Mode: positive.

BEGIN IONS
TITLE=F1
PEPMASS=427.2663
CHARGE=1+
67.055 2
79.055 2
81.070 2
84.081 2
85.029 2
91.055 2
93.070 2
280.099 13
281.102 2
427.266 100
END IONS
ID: Fragments with one fitting formula: 93.070 C7H9+, 91.055 C7H7+, 85.029 C4H5O2+, 84.081 C5H10N+, 81.070 C6H9+, 79.055 C6H7+, 67.055 C5H7+. Possible markers: 84.081 (lysine or pipecolate immonium). RT = 153 s

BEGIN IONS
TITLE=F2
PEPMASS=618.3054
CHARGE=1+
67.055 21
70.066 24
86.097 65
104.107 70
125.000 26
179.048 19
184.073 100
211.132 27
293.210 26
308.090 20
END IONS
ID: Fragments with one fitting formula: 104.107 C5H14NO+, 86.097 C5H12N+, 70.066 C4H8N+, 67.055 C5H7+. Possible markers: 104.107 (choline), 70.066 (proline immonium). RT = 154 s

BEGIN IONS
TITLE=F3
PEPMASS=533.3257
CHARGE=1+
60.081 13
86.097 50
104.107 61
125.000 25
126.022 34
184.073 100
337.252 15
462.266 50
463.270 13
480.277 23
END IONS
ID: Fragments with one fitting formula: 104.107 C5H14NO+, 86.097 C5H12N+, 60.081 C3H10N+. Possible markers: 104.107 (choline). RT = 155 s

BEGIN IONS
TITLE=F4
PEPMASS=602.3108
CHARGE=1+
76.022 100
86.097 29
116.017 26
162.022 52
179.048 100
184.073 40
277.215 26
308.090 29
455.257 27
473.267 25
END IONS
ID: Fragments with one fitting formula: 86.097 C5H12N+. RT = 155 s

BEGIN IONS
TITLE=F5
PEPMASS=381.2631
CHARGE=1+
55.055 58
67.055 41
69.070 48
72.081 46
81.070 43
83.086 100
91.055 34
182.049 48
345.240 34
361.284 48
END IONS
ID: Fragments with one fitting formula: 91.055 C7H7+, 83.086 C6H11+, 81.070 C6H9+, 72.081 C4H10N+, 69.070 C5H9+, 67.055 C5H7+, 55.055 C4H7+. Possible markers: 91.055 (benzyl or tropylium). RT = 155 s

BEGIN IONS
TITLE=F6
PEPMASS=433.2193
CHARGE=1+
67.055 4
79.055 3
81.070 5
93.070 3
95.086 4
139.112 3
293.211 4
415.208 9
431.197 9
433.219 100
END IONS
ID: Fragments with one fitting formula: 95.086 C7H11+, 93.070 C7H9+, 81.070 C6H9+, 79.055 C6H7+, 67.055 C5H7+. RT = 156 s

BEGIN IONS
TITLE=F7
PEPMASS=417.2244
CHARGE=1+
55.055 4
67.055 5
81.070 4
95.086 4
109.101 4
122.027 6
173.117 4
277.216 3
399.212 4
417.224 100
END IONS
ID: Fragments with one fitting formula: 109.101 C8H13+, 95.086 C7H11+, 81.070 C6H9+, 67.055 C5H7+, 55.055 C4H7+. RT = 156 s

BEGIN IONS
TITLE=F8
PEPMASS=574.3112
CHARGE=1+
60.081 9 C3H10N+
86.097 46 C5H12N+
104.107 100 C5H14NO+
125.000 15
146.982 10 C2H5NaO4P+
184.073 60
391.245 14 C21H36NaO5+
515.237 32 C23H41NaO9P+ (loss of C3H9N)
516.240 9
574.311 17 precursor
END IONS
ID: Tentatively the lipid LPC 18:2;O2 (C26H50NO9P, [M+Na]+). A better scan would help confirm this. RT = 157 s

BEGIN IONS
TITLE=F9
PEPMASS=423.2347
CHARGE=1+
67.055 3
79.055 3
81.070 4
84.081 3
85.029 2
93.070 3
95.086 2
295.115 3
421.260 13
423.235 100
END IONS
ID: Fragments with one fitting formula: 95.086 C7H11+, 93.070 C7H9+, 85.029 C4H5O2+, 84.081 C5H10N+, 81.070 C6H9+, 79.055 C6H7+, 67.055 C5H7+. Possible markers: 84.081 (lysine or pipecolate immonium). RT = 157 s

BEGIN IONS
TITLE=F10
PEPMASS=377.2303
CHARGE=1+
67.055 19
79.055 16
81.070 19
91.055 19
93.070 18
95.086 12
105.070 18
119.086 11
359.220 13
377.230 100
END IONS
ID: Neutral losses: H2O to 359.220. Fragments with one fitting formula: 119.086 C9H11+, 105.070 C8H9+, 95.086 C7H11+, 93.070 C7H9+, 91.055 C7H7+, 81.070 C6H9+, 79.055 C6H7+, 67.055 C5H7+. Possible markers: 91.055 (benzyl or tropylium). RT = 158 s

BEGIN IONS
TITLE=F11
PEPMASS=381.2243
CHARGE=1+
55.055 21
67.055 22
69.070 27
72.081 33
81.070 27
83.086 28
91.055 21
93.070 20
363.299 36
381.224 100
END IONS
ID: Fragments with one fitting formula: 93.070 C7H9+, 91.055 C7H7+, 83.086 C6H11+, 81.070 C6H9+, 72.081 C4H10N+, 69.070 C5H9+, 67.055 C5H7+, 55.055 C4H7+. Possible markers: 91.055 (benzyl or tropylium). RT = 158 s

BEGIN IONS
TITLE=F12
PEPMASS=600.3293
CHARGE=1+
60.081 14 C3H10N+
70.066 6 C4H8N+
71.073 6
86.097 53 C5H12N+
104.107 75 C5H14NO+
125.000 26 C2H6O4P+
184.073 100 C5H15NO4P+
185.077 5
582.319 5 C30H49NO8P+ (loss of H2O)
600.328 6 precursor
END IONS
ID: Ion C30H51NO9P+, likely [M+H]+ of C30H50NO9P; structure open. Class: Glycerophospholipids. RT = 158 s

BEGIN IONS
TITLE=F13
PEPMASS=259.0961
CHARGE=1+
91.055 12 C7H7+ benzyl/tropylium
93.070 17 C7H9+
104.107 39
119.049 11 C8H7O+
121.065 96 C8H9O+ (piece *C(C)c1ccc(O)cc1)
137.060 20 C8H9O2+
149.060 100 C9H9O2+ (piece *C(=O)C(C)c1ccc(O)cc1)
165.054 20 C9H9O3+ (piece *C(C)C(=O)c1ccc(O)cc1O)
240.195 14
259.095 18 precursor
END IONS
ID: [M+H]+ of C15H14O4, probably O-Desmethylangolensin, CC(C(=O)c1ccc(O)cc1O)c1ccc(O)cc1. Class: Stilbenes. RT = 158 s.
Ranked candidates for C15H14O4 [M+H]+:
- 89% O-Desmethylangolensin, CC(C(=O)c1ccc(O)cc1O)c1ccc(O)cc1
- 11% something else

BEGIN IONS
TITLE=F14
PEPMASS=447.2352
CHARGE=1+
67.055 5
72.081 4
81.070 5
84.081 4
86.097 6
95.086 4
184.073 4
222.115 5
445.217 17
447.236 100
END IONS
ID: Tentative formulas, best first: C20H35N2O9+, score 0.14. Fragments with one fitting formula: 95.086 C7H11+, 86.097 C5H12N+, 84.081 C5H10N+, 81.070 C6H9+, 72.081 C4H10N+, 67.055 C5H7+. Possible markers: 84.081 (lysine or pipecolate immonium). RT = 159 s

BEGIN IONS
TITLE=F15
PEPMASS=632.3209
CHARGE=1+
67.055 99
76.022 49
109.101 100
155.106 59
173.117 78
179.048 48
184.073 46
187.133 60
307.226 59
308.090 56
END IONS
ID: Tentative formulas, best first: C37H46NO8+, score 0.30. Fragments with one fitting formula: 109.101 C8H13+, 67.055 C5H7+. RT = 159 s

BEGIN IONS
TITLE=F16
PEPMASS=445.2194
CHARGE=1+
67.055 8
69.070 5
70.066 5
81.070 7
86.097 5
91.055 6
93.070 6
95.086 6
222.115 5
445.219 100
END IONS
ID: Tentative formulas, best first: C20H33N2O9+, score 0.16. Fragments with one fitting formula: 95.086 C7H11+, 93.070 C7H9+, 91.055 C7H7+, 86.097 C5H12N+, 81.070 C6H9+, 70.066 C4H8N+, 69.070 C5H9+, 67.055 C5H7+. Possible markers: 91.055 (benzyl or tropylium), 70.066 (proline immonium). RT = 160 s

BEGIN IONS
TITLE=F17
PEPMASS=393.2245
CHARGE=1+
79.055 6 C6H7+
81.070 7 C6H9+
93.070 6 C7H9+
95.086 5 C7H11+
105.070 6 C8H9+
149.023 30 C8H5O3+
355.262 14
375.213 8 C20H32NaO5+ (loss of H2O)
391.207 9
393.224 100 precursor
END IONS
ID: Ion formula probably C20H34NaO6+. RT = 161 s

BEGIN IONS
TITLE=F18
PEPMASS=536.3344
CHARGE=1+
60.081 12 C3H10N+
86.097 43 C5H12N+
104.107 66 C5H14NO+
105.111 5
125.000 27 C2H6O4P+
148.004 7
184.073 100 C5H15NO4P+
185.077 8
518.323 19 C26H49NO7P+ (loss of H2O)
519.326 5
END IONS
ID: Ion C26H51NO8P+, likely [M+H]+ of C26H50NO8P; structure open. Class: Glycerophospholipids. RT = 163 s

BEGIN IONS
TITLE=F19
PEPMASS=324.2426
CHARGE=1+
93.070 1 C7H9+
95.086 1 C7H11+
122.097 1 C8H12N+
150.127 4 C10H16N+ (piece *c1ccc(N(CC)CC)cc1)
175.123 18 C11H15N2+ (piece *C(=N)c1ccc(N(CC)CC)cc1)
176.126 2
280.180 20 C18H22N3+ (loss of C3H8)
281.183 4
294.195 3
324.243 100 precursor
END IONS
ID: [M+H]+ of C21H29N3, probably 4-[4-(diethylamino)benzenecarboximidoyl]-N,N-diethylaniline, CCN(CC)c1ccc(C(=N)c2ccc(N(CC)CC)cc2)cc1. RT = 163 s.
Ranked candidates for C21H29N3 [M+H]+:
- 76% 4-[4-(diethylamino)benzenecarboximidoyl]-N,N-diethylaniline, CCN(CC)c1ccc(C(=N)c2ccc(N(CC)CC)cc2)cc1
- 24% something else

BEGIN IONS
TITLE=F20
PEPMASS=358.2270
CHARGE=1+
81.070 2 C6H9+
85.029 3
95.086 2 C7H11+
105.070 2 C8H9+
237.138 2 C16H17N2+
342.195 24 C23H24N3+ (loss of CH4)
343.201 10
356.266 4
356.342 2
358.227 100 precursor
END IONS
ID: Ion formula probably C24H28N3+. RT = 163 s.
Ranked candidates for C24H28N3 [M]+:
- 30% CNc1ccc(C(=C2C=CC(=[N+](C)C)C=C2)c2ccc(N(C)C)cc2)cc1
- 70% something else

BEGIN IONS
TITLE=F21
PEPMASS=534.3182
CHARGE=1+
60.081 16 C3H10N+
71.073 6
86.097 49 C5H12N+
104.107 77 C5H14NO+
125.000 27 C2H6O4P+
126.022 7
184.073 100 C5H15NO4P+
185.077 4
462.266 9
534.318 26 precursor
END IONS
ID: Probably PC 18:2, C26H48NO8P, as [M+H]+. RT = 164 s

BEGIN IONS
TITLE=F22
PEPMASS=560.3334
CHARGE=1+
60.081 15 C3H10N+
71.073 6
86.097 50 C5H12N+
104.107 66 C5H14NO+
125.000 28 C2H6O4P+
184.073 100 C5H15NO4P+
185.077 6
542.323 15 C28H49NO7P+ (loss of H2O)
543.328 5
560.333 4 precursor
END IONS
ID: Ion C28H51NO8P+, likely [M+H]+ of C28H50NO8P; structure open. Class: Glycerophospholipids. RT = 165 s

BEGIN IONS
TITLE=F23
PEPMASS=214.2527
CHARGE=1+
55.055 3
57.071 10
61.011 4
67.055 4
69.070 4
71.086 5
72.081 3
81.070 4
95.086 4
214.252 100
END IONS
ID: Ion formula probably C14H32N+. RT = 165 s

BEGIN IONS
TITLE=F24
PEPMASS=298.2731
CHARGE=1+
55.055 17 C4H7+
56.050 15 C3H6N+
67.055 18 C5H7+
69.070 12 C5H9+
79.055 8 C6H7+
81.070 17 C6H9+
95.086 13 C7H11+
250.252 8 C17H32N+ (loss of CH4O2)
280.263 100 C18H34NO+ (loss of H2O)
281.266 19
END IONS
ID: Probably SPB 18:2;O2, C18H35NO2, as [M+H]+. A better scan would help confirm this. RT = 165 s

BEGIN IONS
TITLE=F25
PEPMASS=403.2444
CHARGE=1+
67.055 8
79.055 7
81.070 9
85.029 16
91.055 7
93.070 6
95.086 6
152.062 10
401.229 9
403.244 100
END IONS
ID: Tentative formulas, best first: C19H35N2O7+, score 0.15. Fragments with one fitting formula: 95.086 C7H11+, 93.070 C7H9+, 91.055 C7H7+, 85.029 C4H5O2+, 81.070 C6H9+, 79.055 C6H7+, 67.055 C5H7+. Possible markers: 91.055 (benzyl or tropylium). RT = 165 s

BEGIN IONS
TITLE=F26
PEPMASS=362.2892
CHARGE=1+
67.055 95 C5H7+
79.055 34 C6H7+
81.070 55 C6H9+
91.054 42 C7H7+
93.070 39 C7H9+
109.101 82 C8H13+
155.106 40 C9H15O2+
173.117 75 C9H17O3+
187.133 100 C10H19O3+
277.215 39 C18H29O2+ (loss of CH11NO3)
END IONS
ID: Ion C19H40NO5+, likely [M+NH4]+ of C19H36O5; structure open. RT = 166 s

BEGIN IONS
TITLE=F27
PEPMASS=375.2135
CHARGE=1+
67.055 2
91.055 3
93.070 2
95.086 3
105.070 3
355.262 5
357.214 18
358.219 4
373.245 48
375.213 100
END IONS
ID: Ion formula probably C20H32NaO5+. RT = 167 s

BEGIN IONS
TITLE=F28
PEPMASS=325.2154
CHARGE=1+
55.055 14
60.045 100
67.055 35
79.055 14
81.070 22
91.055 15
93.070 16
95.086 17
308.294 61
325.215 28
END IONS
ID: Ion formula probably C22H29O2+. RT = 167 s

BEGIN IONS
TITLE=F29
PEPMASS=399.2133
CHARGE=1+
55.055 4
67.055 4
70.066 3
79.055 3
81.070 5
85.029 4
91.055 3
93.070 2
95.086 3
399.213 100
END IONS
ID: Tentative formulas, best first: C19H31N2O7+, score 0.27. Fragments with one fitting formula: 95.086 C7H11+, 93.070 C7H9+, 91.055 C7H7+, 85.029 C4H5O2+, 81.070 C6H9+, 79.055 C6H7+, 70.066 C4H8N+, 67.055 C5H7+, 55.055 C4H7+. Possible markers: 91.055 (benzyl or tropylium), 70.066 (proline immonium). RT = 168 s

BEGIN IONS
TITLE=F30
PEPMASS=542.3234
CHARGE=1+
60.081 11 C3H10N+
71.073 5
86.097 40 C5H12N+
98.984 3
104.107 46 C5H14NO+
125.000 25
184.073 100
185.077 4
542.324 11 precursor
END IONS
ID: Ion formula probably C26H50NNaO7P+. This ion alone may not settle the call. RT = 169 s

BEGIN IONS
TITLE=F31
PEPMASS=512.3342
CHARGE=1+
60.081 15 C3H10N+
71.073 5
86.097 46 C5H12N+
104.107 100 C5H14NO+
105.110 5
125.000 28 C2H6O4P+
184.073 80 C5H15NO4P+
185.077 5
494.325 4 C24H49NO7P+ (loss of H2O)
512.334 33 precursor
END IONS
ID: Tentatively the lipid LPC 16:0;O (C24H50NO8P, [M+H]+). RT = 170 s

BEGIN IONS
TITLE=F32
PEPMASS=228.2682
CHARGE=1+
55.055 13 C4H7+
57.071 64 C4H9+
67.055 20
69.070 13 C5H9+
71.086 38 C5H11+
81.070 19
85.102 21 C6H13+
95.086 21
109.101 12
228.268 100 precursor
END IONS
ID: Ion C15H34N+, likely [M+NH4]+ of C15H30; structure open. RT = 171 s

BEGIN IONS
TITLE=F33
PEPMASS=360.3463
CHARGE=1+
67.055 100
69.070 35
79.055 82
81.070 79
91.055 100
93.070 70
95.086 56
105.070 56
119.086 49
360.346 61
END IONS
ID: Tentative formulas, best first: C21H46NO3+, score 0.82. Under C21H46NO3+: peaks explained: 119.086 C9H11+, 105.070 C8H9+, 95.086 C7H11+, 93.070 C7H9+, 91.055 C7H7+, 81.070 C6H9+, 79.055 C6H7+, 69.070 C5H9+, 67.055 C5H7+. RT = 171 s

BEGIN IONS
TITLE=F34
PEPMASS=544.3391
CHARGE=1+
60.081 9 C3H10N+
71.073 3
86.097 37 C5H12N+
104.107 32 C5H14NO+
125.000 24
184.073 100
185.077 4
544.339 9 precursor
END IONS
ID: Ion formula probably C26H52NNaO7P+. Class: Glycerophospholipids. This ion alone may not settle the call. RT = 173 s

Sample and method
Sample origin: Mus musculus
Mass spectrometer: Q Exactive Plus
Preparation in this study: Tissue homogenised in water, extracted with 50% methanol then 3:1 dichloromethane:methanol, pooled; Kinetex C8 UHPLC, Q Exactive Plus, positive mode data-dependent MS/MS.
Material: oesophagus
Method: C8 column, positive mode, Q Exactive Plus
Strain: C3H/HeJ
Time: 17 days after infection
Health: acute Chagas disease
Treatment: infected, carnitine
Study: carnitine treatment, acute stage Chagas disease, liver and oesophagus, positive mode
